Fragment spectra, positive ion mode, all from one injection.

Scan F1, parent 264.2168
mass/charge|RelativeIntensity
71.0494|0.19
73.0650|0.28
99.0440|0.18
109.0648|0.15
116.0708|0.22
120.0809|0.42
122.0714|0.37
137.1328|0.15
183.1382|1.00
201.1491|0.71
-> Best ion formula, uncertain: C13H30NO4+. Confidence 0.81. Retention 2.3 min.
Peaks:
  m/z 71.0494 C4H7O+
  m/z 73.0650 C4H9O+
  m/z 99.0440 C5H7O2+
  m/z 109.0648 C7H9O+
  m/z 137.1328 C10H17+
  m/z 183.1382 C11H19O2+ (loss of C2H11NO2)
  m/z 201.1491 C11H21O3+ (loss of C2H9NO)

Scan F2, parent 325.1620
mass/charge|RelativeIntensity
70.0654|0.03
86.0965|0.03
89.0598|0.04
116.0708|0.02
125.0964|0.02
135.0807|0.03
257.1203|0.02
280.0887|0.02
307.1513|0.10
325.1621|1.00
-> Mass differences fit H2O to 307.1513. By mass alone: 135.0807 C9H11O+, 125.0964 C8H13O+, 116.0708 C5H10NO2+, 89.0598 C4H9O2+, 86.0965 C5H12N+, 70.0654 C4H8N+. Often a marker: 89.0598 (polyethylene glycol unit), 86.0965 (leucine or isoleucine immonium), 70.0654 (proline immonium); isomers are possible. Retention 2.3 min.

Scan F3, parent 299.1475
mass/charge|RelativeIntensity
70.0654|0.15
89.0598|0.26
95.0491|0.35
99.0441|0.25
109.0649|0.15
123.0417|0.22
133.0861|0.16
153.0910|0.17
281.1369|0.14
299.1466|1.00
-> Mass differences fit H2O to 281.1369. By mass alone: 133.0861 C6H13O3+, 109.0649 C7H9O+, 99.0441 C5H7O2+, 95.0491 C6H7O+, 89.0598 C4H9O2+, 70.0654 C4H8N+. Often a marker: 133.0861 (polyethylene glycol unit), 89.0598 (polyethylene glycol unit), 70.0654 (proline immonium); isomers are possible. Retention 2.3 min.

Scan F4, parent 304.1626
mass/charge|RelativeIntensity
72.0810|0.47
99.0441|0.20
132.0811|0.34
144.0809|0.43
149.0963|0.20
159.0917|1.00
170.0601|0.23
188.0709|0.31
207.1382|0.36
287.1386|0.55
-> By mass alone: 149.0963 C10H13O+, 132.0811 C9H10N+, 99.0441 C5H7O2+, 72.0810 C4H10N+. Retention 2.3 min.

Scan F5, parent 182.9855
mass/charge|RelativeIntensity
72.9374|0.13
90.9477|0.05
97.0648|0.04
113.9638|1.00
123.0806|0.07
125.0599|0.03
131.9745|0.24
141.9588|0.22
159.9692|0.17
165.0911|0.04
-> Likely inorganic or metal-containing ion. Confidence 0.80. Retention 2.3 min.

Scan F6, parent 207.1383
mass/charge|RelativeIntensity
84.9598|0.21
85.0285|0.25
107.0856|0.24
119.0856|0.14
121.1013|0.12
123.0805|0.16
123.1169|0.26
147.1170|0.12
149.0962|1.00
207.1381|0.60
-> Ion C13H19O2+, likely [M+H]+ of C13H18O2; structure open. Confidence 0.88. Retention 2.3 min.
Peaks:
  m/z 85.0285 C4H5O2+
  m/z 107.0856 C8H11+
  m/z 119.0856 C9H11+ (loss of C4H8O2)
  m/z 121.1013 C9H13+ (loss of C4H6O2)
  m/z 123.0805 C8H11O+ (loss of C5H8O)
  m/z 123.1169 C9H15+ (loss of C4H4O2)
  m/z 147.1170 C11H15+ (loss of C2H4O2)
  m/z 149.0962 C10H13O+ (loss of C3H6O)
  m/z 207.1381 precursor
Candidates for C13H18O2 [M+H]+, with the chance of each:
  3,5,5-trimethyl-4-[(E)-3-oxobut-1-enyl]cyclohex-3-en-1-one, CC(=O)C=CC1=C(C)CC(=O)CC1(C)C 0.07
  4-Oxo-b-ionone, CC(=O)C=CC1=C(C)C(=O)CCC1(C)C 0.03
  other 0.90

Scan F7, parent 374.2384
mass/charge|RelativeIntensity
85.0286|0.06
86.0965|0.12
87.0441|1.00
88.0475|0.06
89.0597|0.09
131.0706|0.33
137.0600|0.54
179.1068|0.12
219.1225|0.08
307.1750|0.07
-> By mass alone: 137.0600 C8H9O2+, 131.0706 C6H11O3+, 89.0597 C4H9O2+, 87.0441 C4H7O2+, 86.0965 C5H12N+, 85.0286 C4H5O2+. Retention 2.3 min.

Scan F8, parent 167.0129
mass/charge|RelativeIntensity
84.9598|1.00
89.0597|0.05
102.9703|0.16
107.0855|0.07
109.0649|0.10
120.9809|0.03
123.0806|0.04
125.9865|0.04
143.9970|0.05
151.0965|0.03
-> Likely calcium adduct ion: CaC5H7N2O2+. Confidence 0.54. Retention 2.3 min.

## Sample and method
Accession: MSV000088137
